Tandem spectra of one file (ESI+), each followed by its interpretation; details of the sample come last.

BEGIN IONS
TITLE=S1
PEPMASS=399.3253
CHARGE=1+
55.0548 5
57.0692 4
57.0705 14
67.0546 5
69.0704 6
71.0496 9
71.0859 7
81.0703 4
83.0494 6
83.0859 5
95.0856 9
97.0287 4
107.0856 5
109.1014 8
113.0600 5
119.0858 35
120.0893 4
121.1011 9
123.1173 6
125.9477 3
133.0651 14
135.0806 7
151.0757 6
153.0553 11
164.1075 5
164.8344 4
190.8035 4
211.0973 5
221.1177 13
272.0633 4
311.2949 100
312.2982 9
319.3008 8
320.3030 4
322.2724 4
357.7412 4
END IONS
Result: Fragments with one fitting formula: 153.0553 C8H9O3+, 151.0757 C9H11O2+, 135.0806 C9H11O+, 123.1173 C9H15+, 121.1011 C9H13+, 119.0858 C9H11+, 109.1014 C8H13+, 107.0856 C8H11+, 95.0856 C7H11+, 83.0494 C5H7O+, 71.0859 C5H11+, 71.0496 C4H7O+, 69.0704 C5H9+, 57.0705 C4H9+. Ranked ion formulas (unconfirmed): C27H43O2+ (82% of fragment height). RT 5.8 min.

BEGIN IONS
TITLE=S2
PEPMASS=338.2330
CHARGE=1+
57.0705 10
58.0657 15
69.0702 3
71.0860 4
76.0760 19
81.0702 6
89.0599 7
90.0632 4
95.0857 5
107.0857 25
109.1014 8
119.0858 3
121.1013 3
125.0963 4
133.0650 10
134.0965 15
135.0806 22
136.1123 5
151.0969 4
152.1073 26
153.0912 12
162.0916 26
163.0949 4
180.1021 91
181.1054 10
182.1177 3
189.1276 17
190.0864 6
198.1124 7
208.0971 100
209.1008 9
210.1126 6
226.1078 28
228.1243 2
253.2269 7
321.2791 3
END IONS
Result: C19H32NO4+; most likely C19H31NO4 as [M+H]+. No structure assigned. RT 5.7 min.
Peak assignments: m/z 57.0705 C4H9+; m/z 58.0657 C3H8N+; m/z 76.0760 C3H10NO+; m/z 81.0702 C6H9+; m/z 95.0857 C7H11+; m/z 107.0857 C8H11+; m/z 109.1014 C8H13+; m/z 133.0650 C9H9O+; m/z 134.0965 C9H12N+; m/z 135.0806 C9H11O+; m/z 136.1123 C9H14N+; m/z 151.0969 C6H15O4+ (loss of C13H17N); m/z 152.1073 C9H14NO+ (loss of C10H18O3); m/z 153.0912 C9H13O2+ (loss of C10H19NO2); m/z 162.0916 C10H12NO+ (loss of C9H20O3); m/z 180.1021 C10H14NO2+ (loss of C9H18O2); m/z 189.1276 C13H17O+ (loss of C6H15NO3); m/z 198.1124 C10H16NO3+ (loss of C9H16O); m/z 208.0971 C11H14NO3+ (loss of C8H18O); m/z 210.1126 C11H16NO3+ (loss of C8H16O); m/z 226.1078 C11H16NO4+ (loss of C8H16)

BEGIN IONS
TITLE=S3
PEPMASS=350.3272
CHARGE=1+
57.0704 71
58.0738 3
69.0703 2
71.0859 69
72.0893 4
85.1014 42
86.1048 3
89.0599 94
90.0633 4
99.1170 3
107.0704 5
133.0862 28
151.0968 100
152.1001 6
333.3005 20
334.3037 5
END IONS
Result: Tentatively 2-[2-(2-tridecoxyethoxy)ethoxy]ethanol, CCCCCCCCCCCCCOCCOCCOCCO or a related isomer (C19H40O4, [M+NH4]+). RT 5.8 min.
Ranked candidates for C19H40O4 [M+NH4]+: 59% 2-[2-(2-tridecoxyethoxy)ethoxy]ethanol, CCCCCCCCCCCCCOCCOCCOCCO; 7% 2-[2-[2-(11-methyldodecoxy)ethoxy]ethoxy]ethanol, CC(C)CCCCCCCCCCOCCOCCOCCO; 34% not listed
Peak assignments: m/z 57.0704 C4H9+; m/z 71.0859 C5H11+; m/z 85.1014 C6H13+; m/z 107.0704 C4H11O3+; m/z 151.0968 C6H15O4+ (loss of C13H29N); m/z 333.3005 C19H41O4+ (loss of NH3)

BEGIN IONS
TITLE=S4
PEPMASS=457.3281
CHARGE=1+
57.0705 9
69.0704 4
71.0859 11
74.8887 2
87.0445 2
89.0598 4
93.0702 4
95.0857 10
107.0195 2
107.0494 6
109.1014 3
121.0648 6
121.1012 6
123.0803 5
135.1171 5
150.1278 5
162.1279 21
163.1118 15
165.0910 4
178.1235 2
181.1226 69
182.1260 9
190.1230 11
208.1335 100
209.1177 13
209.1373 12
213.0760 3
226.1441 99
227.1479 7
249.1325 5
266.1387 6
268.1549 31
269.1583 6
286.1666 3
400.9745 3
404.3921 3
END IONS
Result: Best ion formula, uncertain: C24H45N2O6+. RT 5.8 min.
Peak assignments: m/z 57.0705 C4H9+; m/z 71.0859 C5H11+; m/z 95.0857 C7H11+; m/z 107.0494 C7H7O+; m/z 121.0648 C8H9O+; m/z 121.1012 C9H13+; m/z 123.0803 C8H11O+; m/z 135.1171 C10H15+; m/z 150.1278 C10H16N+; m/z 162.1279 C11H16N+; m/z 163.1118 C11H15O+; m/z 165.0910 C10H13O2+; m/z 181.1226 C11H17O2+; m/z 190.1230 C12H16NO+; m/z 208.1335 C12H18NO2+; m/z 209.1177 C12H17O3+; m/z 226.1441 C12H20NO3+; m/z 268.1549 C14H22NO4+ (loss of C10H23NO2)

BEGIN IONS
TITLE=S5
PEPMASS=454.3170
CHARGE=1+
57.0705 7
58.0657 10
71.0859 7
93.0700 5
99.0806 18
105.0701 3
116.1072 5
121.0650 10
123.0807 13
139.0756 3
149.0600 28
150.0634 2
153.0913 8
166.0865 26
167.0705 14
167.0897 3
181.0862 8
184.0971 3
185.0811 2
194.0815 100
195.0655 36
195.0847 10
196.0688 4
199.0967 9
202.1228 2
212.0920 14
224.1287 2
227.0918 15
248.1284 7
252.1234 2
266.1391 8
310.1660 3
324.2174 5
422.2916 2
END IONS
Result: Fragments with one fitting formula: 123.0807 C8H11O+, 121.0650 C8H9O+, 99.0806 C6H11O+, 93.0700 C7H9+, 71.0859 C5H11+, 58.0657 C3H8N+, 57.0705 C4H9+. RT 5.7 min.

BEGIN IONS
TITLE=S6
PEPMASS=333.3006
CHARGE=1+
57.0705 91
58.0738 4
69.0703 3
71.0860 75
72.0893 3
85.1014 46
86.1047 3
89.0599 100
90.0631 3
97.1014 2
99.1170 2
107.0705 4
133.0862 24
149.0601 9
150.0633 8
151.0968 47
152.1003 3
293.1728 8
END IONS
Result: Tentatively 2-[2-(2-tridecoxyethoxy)ethoxy]ethanol, CCCCCCCCCCCCCOCCOCCOCCO or a related isomer (C19H40O4, [M+H]+). RT 5.8 min.
Ranked candidates for C19H40O4 [M+H]+: 65% 2-[2-(2-tridecoxyethoxy)ethoxy]ethanol, CCCCCCCCCCCCCOCCOCCOCCO; 4% 2-[2-[2-(11-methyldodecoxy)ethoxy]ethoxy]ethanol, CC(C)CCCCCCCCCCOCCOCCOCCO; 31% not listed
Peak assignments: m/z 57.0705 C4H9+; m/z 71.0860 C5H11+; m/z 85.1014 C6H13+; m/z 151.0968 C6H15O4+ (loss of C13H26)

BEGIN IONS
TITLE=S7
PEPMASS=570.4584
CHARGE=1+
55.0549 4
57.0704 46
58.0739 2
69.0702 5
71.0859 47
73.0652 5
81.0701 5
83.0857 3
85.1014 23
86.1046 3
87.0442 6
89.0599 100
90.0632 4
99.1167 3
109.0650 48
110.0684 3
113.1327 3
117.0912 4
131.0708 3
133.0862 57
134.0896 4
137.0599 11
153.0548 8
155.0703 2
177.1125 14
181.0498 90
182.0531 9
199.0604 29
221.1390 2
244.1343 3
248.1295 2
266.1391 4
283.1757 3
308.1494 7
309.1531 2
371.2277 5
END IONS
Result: C29H64NO9+; most likely C29H60O9 as [M+NH4]+. No structure assigned. RT 5.8 min.
Ranked candidates for C29H60O9 [M+NH4]+: 30% CCCCCCCCCCCCCOCCOCCOCCOCCOCCOCCOCCOCCO; 6% CC(C)CCCCCCCCCCOCCOCCOCCOCCOCCOCCOCCOCCO; 5% CCCCCCCCCCCC(C)OCCOCCOCCOCCOCCOCCOCCOCCO; 59% not listed
Peak assignments: m/z 55.0549 C4H7+; m/z 57.0704 C4H9+; m/z 69.0702 C5H9+; m/z 71.0859 C5H11+; m/z 73.0652 C4H9O+; m/z 81.0701 C6H9+; m/z 85.1014 C6H13+; m/z 87.0442 C4H7O2+; m/z 89.0599 C4H9O2+; m/z 109.0650 C7H9O+; m/z 133.0862 C6H13O3+; m/z 137.0599 C8H9O2+; m/z 153.0548 C8H9O3+; m/z 177.1125 C8H17O4+; m/z 181.0498 C9H9O4+; m/z 199.0604 C9H11O5+; m/z 371.2277 C16H35O9+ (loss of C13H29N)

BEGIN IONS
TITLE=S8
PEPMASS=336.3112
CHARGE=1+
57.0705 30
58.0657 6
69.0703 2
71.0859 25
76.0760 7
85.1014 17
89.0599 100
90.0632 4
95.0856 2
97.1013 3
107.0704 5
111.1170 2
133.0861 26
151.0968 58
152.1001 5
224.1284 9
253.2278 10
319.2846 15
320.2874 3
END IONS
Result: [M+NH4]+ of C18H38O4; probably Triethylene Glycol Monododecyl Ether, CCCCCCCCCCCCOCCOCCOCCO or a near isomer. Class: Organooxygen compounds. RT 5.9 min.
Ranked candidates for C18H38O4 [M+NH4]+: 78% Triethylene Glycol Monododecyl Ether, CCCCCCCCCCCCOCCOCCOCCO; 3% 2-[2-[2-(10-methylundecoxy)ethoxy]ethoxy]ethanol, CC(C)CCCCCCCCCOCCOCCOCCO; 19% not listed
Peak assignments: m/z 57.0705 C4H9+; m/z 71.0859 C5H11+; m/z 85.1014 C6H13+; m/z 107.0704 C4H11O3+; m/z 151.0968 C6H15O4+ (loss of C12H27N); m/z 319.2846 C18H39O4+ (loss of NH3)

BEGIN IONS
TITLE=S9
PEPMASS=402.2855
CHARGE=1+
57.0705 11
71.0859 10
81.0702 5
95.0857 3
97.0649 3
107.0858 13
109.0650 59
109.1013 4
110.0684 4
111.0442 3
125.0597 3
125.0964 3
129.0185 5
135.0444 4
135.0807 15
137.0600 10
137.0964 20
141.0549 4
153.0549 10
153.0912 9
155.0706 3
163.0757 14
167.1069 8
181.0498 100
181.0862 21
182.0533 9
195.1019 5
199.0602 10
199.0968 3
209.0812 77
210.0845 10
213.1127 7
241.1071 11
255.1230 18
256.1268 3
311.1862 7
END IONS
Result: C21H40NO6+; most likely C21H36O6 as [M+NH4]+. No structure assigned. This scan alone may not settle the call. RT 5.8 min.
Ranked candidates for C21H36O6 [M+NH4]+: 18% tributyl cyclohexane-1,2,4-tricarboxylate, CCCCOC(=O)C1CCC(C(=O)OCCCC)C(C(=O)OCCCC)C1; 11% tributyl cyclohexane-1,2,3-tricarboxylate, CCCCOC(=O)C1CCCC(C(=O)OCCCC)C1C(=O)OCCCC; 9% tributyl cyclohexane-1,3,5-tricarboxylate, CCCCOC(=O)C1CC(C(=O)OCCCC)CC(C(=O)OCCCC)C1; 7% tris(2-methylpropyl) cyclohexane-1,2,3-tricarboxylate, CC(C)COC(=O)C1CCCC(C(=O)OCC(C)C)C1C(=O)OCC(C)C; 5% tris(2-methylpropyl) cyclohexane-1,3,5-tricarboxylate, CC(C)COC(=O)C1CC(C(=O)OCC(C)C)CC(C(=O)OCC(C)C)C1; 50% not listed
Peak assignments: m/z 57.0705 C4H9+; m/z 71.0859 C5H11+; m/z 81.0702 C6H9+; m/z 107.0858 C8H11+; m/z 109.0650 C7H9O+; m/z 109.1013 C8H13+; m/z 129.0185 C5H5O4+; m/z 135.0807 C9H11O+; m/z 137.0600 C8H9O2+; m/z 137.0964 C9H13O+; m/z 153.0549 C8H9O3+; m/z 153.0912 C9H13O2+; m/z 163.0757 C10H11O2+; m/z 167.1069 C10H15O2+; m/z 181.0498 C9H9O4+; m/z 181.0862 C10H13O3+; m/z 195.1019 C11H15O3+; m/z 199.0602 C9H11O5+; m/z 209.0812 C11H13O4+ (loss of C10H27NO2); m/z 213.1127 C11H17O4+ (loss of C10H23NO2)

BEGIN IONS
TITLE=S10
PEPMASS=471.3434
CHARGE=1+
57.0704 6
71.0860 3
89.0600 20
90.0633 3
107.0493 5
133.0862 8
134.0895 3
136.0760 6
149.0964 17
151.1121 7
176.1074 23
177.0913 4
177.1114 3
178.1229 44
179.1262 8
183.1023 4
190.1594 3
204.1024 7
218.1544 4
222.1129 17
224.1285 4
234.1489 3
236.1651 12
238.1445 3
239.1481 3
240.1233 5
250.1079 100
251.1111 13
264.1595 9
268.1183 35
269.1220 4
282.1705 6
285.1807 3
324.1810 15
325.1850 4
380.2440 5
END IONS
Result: Best ion formula, uncertain: C25H47N2O6+. RT 5.7 min.
Peak assignments: m/z 57.0704 C4H9+; m/z 107.0493 C7H7O+; m/z 136.0760 C8H10NO+; m/z 149.0964 C10H13O+; m/z 151.1121 C10H15O+; m/z 176.1074 C11H14NO+; m/z 178.1229 C11H16NO+; m/z 204.1024 C12H14NO2+; m/z 222.1129 C12H16NO3+; m/z 236.1651 C14H22NO2+; m/z 240.1233 C12H18NO4+; m/z 250.1079 C13H16NO4+; m/z 282.1705 C15H24NO4+ (loss of C10H23NO2)

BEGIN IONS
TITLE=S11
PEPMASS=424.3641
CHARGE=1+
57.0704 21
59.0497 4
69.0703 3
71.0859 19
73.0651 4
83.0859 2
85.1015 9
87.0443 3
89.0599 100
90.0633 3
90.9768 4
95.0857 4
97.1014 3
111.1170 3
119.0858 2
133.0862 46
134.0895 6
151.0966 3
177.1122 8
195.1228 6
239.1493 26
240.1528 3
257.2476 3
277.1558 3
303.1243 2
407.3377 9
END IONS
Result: Tentatively Laureth-5, CCCCCCCCCCCCOCCOCCOCCOCCOCCO or a related isomer (C22H46O6, [M+NH4]+). RT 5.7 min.
Ranked candidates for C22H46O6 [M+NH4]+: 68% Laureth-5, CCCCCCCCCCCCOCCOCCOCCOCCOCCO; 7% CCCCCC(C)CCCCCOCCOCCOCCOCCOCCO; 6% CCCCCCCCC(C)CCOCCOCCOCCOCCOCCO; 3% CCCCCCC(C)CCCCOCCOCCOCCOCCOCCO; 16% not listed
Peak assignments: m/z 57.0704 C4H9+; m/z 71.0859 C5H11+; m/z 73.0651 C4H9O+; m/z 85.1015 C6H13+; m/z 195.1228 C8H19O5+; m/z 239.1493 C10H23O6+ (loss of C12H27N); m/z 407.3377 C22H47O6+ (loss of NH3)

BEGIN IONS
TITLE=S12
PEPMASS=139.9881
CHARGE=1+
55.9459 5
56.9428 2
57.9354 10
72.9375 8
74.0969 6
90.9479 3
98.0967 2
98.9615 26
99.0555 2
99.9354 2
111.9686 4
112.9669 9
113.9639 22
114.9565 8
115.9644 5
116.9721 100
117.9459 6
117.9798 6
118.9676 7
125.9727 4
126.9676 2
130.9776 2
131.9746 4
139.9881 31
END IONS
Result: Likely inorganic or metal-containing ion. RT 5.7 min.

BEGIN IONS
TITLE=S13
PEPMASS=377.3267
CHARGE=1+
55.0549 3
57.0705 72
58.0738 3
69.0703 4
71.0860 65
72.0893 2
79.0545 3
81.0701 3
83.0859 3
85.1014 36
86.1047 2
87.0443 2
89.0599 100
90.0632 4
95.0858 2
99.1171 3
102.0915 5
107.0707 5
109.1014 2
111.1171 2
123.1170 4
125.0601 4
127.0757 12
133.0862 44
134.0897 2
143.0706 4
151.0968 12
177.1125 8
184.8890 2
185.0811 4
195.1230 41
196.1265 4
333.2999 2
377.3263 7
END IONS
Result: Tentatively 2-[2-[2-(2-tridecoxyethoxy)ethoxy]ethoxy]ethanol, CCCCCCCCCCCCCOCCOCCOCCOCCO or a related isomer (C21H44O5, [M+H]+). Class: Organooxygen compounds. RT 5.7 min.
Ranked candidates for C21H44O5 [M+H]+: 57% 2-[2-[2-(2-tridecoxyethoxy)ethoxy]ethoxy]ethanol, CCCCCCCCCCCCCOCCOCCOCCOCCO; 43% not listed
Peak assignments: m/z 57.0705 C4H9+; m/z 71.0860 C5H11+; m/z 85.1014 C6H13+; m/z 107.0707 C4H11O3+; m/z 127.0757 C7H11O2+; m/z 151.0968 C6H15O4+; m/z 195.1230 C8H19O5+ (loss of C13H26); m/z 377.3263 C21H45O5+ (precursor)

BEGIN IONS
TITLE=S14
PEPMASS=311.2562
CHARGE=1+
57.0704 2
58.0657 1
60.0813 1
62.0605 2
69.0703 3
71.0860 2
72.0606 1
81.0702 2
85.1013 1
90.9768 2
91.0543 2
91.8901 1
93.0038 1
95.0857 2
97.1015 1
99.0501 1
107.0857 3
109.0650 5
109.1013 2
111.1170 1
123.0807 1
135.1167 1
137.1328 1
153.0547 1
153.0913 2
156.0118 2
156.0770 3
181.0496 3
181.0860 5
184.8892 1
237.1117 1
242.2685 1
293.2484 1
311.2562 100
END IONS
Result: Composition C17H36NaO3+; not identified further. This ion alone may not settle the call. RT 5.8 min.

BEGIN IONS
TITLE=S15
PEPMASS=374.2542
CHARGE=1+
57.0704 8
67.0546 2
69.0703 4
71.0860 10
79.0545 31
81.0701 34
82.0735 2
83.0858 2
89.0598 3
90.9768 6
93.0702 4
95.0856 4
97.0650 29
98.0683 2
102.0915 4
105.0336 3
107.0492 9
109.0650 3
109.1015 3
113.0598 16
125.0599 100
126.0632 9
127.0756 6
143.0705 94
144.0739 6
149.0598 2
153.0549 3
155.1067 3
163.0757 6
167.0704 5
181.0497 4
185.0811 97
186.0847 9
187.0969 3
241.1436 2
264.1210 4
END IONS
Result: C19H36NO6+; most likely C19H32O6 as [M+NH4]+. No structure assigned. RT 5.7 min.
Peak assignments: m/z 57.0704 C4H9+; m/z 71.0860 C5H11+; m/z 79.0545 C6H7+; m/z 81.0701 C6H9+; m/z 97.0650 C6H9O+; m/z 107.0492 C7H7O+; m/z 113.0598 C6H9O2+; m/z 125.0599 C7H9O2+; m/z 127.0756 C7H11O2+; m/z 143.0705 C7H11O3+; m/z 163.0757 C10H11O2+; m/z 167.0704 C9H11O3+; m/z 181.0497 C9H9O4+ (loss of C10H27NO2); m/z 185.0811 C9H13O4+ (loss of C10H23NO2)

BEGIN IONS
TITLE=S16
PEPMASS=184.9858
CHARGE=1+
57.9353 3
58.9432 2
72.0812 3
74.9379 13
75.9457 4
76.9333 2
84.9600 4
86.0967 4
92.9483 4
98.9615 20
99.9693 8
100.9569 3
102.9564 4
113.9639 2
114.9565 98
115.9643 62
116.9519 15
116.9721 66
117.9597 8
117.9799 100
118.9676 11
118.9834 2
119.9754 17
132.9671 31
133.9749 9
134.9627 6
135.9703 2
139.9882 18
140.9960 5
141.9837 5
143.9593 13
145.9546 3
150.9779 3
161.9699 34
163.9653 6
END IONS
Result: Likely inorganic or metal-containing ion. RT 5.7 min.

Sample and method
Species: Mus musculus
Mass spectrometer: Q Exactive
Sample: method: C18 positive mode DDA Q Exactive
Data set: Maternal Infant Mouse Antibiotics
MassIVE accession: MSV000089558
